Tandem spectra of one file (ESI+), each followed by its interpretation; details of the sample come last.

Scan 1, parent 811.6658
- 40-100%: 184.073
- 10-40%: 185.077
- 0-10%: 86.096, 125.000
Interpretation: A weak lead: SM 42:3;O2, C47H91N2O6P, [M+H]+. (p = 0.57) The spectrum may be mixed. It comes off at 12.1 min. Energy setting: 30.
Fragment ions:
- 184.073 C5H15NO4P+

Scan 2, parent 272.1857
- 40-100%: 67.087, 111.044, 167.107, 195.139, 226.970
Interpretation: Tentative composition C14H26NO4+. (p = 0.64) The spectrum may be mixed. It comes off at 12.1 min. Energy setting: 30.
Fragment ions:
- 195.139 C12H19O2+ (C2H7NO2 lost)
- 167.107 C10H15O2+ (C4H11NO2 lost)
- 111.044 C6H7O2+ (C8H19NO2 lost)

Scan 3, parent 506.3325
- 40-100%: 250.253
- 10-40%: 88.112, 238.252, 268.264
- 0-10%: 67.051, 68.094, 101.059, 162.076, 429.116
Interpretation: Candidate ion formulas, none certain: C25H48NO9+ (68% of fragment height). Assuming C25H48NO9+: fragment formulas: 268.264 C17H34NO+, 250.253 C17H32N+, 238.252 C16H32N+, 162.076 C6H12NO4+, 101.059 C5H9O2+. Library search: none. The spectrum may be mixed. It comes off at 12.1 min. Energy setting: 30.

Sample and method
Species: Caenorhabditis elegans
Mass spectrometer: Thermo Orbitrap ID-X Tribrid
Method: positive mode lipidomics, C18
Genotype: osm-8(dr170) mutant
Time: day 1 adult
Medium: NGM plates with OP50, 51 mM NaCl
Material: whole worms (day 1 adults)
This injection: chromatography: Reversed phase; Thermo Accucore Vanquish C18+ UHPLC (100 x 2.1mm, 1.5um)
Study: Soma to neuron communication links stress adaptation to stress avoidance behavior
